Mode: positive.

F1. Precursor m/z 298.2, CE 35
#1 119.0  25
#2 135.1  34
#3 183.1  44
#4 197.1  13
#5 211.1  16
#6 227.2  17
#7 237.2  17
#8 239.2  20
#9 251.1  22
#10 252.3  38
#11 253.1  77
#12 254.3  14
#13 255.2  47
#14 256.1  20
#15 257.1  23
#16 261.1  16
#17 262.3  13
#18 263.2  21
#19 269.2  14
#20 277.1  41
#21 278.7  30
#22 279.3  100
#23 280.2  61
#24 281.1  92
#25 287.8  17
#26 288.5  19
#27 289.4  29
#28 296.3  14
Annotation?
Ion formula probably C12H28NO7+. The call may need more than this one scan. tR 855 s.

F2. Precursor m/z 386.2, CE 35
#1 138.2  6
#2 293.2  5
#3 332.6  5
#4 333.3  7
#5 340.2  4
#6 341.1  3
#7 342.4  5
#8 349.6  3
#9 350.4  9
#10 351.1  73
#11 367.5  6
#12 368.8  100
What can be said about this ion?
Ion formula probably C14H28NO11+. The call may need more than this one scan. tR 878 s.

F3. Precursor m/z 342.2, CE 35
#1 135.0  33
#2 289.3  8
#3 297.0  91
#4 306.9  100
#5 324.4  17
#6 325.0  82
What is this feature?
Ion formula probably C14H32NO8+. The call may need more than this one scan. tR 864 s.

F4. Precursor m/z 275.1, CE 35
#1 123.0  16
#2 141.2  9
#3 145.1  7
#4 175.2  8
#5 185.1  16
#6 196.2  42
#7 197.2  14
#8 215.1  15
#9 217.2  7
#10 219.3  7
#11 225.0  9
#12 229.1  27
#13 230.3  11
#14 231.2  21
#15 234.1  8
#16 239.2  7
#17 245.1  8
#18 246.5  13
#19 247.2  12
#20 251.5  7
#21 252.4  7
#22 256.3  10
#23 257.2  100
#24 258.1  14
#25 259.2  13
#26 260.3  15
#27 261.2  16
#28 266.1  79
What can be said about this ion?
Ion formula probably C12H19O7+. The call may need more than this one scan. tR 871 s.

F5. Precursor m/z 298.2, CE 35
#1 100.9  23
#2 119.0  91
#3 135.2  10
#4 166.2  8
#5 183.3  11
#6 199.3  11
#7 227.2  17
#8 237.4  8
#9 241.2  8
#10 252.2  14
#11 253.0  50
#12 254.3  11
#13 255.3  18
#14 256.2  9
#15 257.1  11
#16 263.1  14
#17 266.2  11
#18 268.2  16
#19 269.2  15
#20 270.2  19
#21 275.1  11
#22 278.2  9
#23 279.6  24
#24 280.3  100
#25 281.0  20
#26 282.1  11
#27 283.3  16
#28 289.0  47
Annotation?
Ion formula probably C12H28NO7+. The call may need more than this one scan. tR 857 s.

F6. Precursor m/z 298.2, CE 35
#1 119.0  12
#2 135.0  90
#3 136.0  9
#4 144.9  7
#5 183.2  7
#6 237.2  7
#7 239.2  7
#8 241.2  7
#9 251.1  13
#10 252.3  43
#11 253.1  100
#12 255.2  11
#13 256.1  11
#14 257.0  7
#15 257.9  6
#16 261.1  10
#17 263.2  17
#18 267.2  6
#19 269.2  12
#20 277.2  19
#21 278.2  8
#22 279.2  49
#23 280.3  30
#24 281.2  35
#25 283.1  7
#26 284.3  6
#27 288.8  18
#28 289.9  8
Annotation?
Ion formula probably C12H28NO7+. The call may need more than this one scan. tR 870 s.

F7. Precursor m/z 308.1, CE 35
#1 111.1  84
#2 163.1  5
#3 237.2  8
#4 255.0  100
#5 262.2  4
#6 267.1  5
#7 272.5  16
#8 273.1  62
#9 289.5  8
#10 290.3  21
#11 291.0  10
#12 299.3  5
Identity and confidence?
Ion formula probably C12H22NO8+. The call may need more than this one scan. tR 875 s.

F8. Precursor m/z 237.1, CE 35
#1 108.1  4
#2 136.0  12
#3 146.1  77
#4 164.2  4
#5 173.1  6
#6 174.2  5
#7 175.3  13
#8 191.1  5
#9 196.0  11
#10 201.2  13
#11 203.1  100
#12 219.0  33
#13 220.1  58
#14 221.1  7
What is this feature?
Ion formula probably C11H13N2O4+. The call may need more than this one scan. tR 888 s.

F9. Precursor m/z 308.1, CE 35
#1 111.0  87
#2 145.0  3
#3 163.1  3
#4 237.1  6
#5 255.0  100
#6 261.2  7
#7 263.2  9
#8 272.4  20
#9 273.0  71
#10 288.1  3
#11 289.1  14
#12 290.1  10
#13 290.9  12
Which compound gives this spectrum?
Ion formula probably C12H22NO8+. The call may need more than this one scan. tR 877 s.

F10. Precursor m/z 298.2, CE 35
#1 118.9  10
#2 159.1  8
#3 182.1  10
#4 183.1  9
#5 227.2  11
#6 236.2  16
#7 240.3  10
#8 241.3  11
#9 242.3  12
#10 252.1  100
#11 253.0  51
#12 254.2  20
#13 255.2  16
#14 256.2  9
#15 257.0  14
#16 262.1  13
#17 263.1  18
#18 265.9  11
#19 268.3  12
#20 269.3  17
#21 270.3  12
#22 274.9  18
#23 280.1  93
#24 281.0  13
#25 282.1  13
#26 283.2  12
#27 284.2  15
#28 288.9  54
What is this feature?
Ion formula probably C12H28NO7+. The call may need more than this one scan. tR 872 s.

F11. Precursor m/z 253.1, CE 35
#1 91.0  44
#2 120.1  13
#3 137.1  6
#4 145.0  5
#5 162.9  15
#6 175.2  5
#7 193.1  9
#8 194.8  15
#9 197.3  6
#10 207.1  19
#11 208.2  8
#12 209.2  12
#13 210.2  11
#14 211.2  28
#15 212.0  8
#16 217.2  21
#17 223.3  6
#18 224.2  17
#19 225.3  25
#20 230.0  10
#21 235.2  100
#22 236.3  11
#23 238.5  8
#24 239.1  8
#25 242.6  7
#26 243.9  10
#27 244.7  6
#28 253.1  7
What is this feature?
Ion formula probably C10H21O7+. The call may need more than this one scan. tR 853 s.

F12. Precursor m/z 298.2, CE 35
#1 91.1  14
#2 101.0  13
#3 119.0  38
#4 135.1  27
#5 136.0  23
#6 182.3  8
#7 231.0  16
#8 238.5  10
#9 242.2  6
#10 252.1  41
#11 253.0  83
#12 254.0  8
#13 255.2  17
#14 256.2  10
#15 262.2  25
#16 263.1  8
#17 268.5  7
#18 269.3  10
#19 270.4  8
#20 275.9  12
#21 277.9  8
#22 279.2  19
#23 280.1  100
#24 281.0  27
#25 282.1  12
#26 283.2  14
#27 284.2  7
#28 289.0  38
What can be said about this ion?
Ion formula probably C12H28NO7+. The call may need more than this one scan. tR 867 s.

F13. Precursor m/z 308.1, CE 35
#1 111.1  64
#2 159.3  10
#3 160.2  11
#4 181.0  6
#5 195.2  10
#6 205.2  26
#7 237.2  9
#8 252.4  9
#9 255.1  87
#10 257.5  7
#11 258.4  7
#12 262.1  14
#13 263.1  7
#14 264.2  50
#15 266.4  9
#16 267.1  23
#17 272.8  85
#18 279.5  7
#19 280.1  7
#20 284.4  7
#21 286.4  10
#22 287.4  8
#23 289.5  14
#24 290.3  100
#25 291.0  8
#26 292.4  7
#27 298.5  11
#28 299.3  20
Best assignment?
Ion formula probably C12H22NO8+. The call may need more than this one scan. tR 884 s.

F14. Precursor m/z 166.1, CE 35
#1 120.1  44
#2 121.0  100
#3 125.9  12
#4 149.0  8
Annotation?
Ion formula probably C9H12NO2+. The call may need more than this one scan. tR 890 s.

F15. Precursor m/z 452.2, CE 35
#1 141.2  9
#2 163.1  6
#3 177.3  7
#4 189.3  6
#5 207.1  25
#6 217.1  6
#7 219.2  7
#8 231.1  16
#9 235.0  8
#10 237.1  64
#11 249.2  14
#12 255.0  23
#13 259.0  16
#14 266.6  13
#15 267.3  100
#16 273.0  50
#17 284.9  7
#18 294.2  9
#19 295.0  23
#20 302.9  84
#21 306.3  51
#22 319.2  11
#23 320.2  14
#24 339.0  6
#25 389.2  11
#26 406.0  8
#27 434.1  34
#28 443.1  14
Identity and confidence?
Ion formula probably C18H30NO12+. The call may need more than this one scan. tR 883 s.

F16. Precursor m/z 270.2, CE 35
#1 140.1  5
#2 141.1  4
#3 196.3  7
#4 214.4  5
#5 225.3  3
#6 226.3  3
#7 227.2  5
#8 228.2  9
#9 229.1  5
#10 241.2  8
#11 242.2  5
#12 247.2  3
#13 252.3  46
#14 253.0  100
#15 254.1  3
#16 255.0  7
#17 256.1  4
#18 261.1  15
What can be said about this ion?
Ion formula probably C10H24NO7+. The call may need more than this one scan. tR 858 s.

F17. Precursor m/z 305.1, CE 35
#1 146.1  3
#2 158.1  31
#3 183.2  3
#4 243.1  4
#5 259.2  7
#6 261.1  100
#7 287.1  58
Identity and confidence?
Ion formula probably C14H13N2O6+. The call may need more than this one scan. tR 888 s.

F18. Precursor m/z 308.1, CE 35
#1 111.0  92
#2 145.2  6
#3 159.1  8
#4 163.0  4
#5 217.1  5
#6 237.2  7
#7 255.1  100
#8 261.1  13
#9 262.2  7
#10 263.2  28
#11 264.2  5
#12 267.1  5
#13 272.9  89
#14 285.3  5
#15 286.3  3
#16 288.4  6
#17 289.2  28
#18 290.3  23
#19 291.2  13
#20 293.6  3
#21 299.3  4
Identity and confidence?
Ion formula probably C12H22NO8+. The call may need more than this one scan. tR 881 s.

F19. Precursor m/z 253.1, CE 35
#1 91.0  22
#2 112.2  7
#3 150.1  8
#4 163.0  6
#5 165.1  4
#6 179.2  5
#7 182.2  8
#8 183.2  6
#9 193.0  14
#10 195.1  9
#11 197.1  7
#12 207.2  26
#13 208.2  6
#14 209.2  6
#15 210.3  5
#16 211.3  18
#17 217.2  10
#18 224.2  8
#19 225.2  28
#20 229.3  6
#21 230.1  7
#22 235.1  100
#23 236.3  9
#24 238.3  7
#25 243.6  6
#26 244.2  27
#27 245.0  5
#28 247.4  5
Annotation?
Ion formula probably C10H21O7+. The call may need more than this one scan. tR 873 s.

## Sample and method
Listed for the study as a whole: Medicago truncatula, blank sample
Instrument: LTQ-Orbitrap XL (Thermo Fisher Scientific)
Sample metadata: treatment: 15N-labeled; organism: Medicago truncatula; cultivar: Jemalong A17; tissue: shoot
Study: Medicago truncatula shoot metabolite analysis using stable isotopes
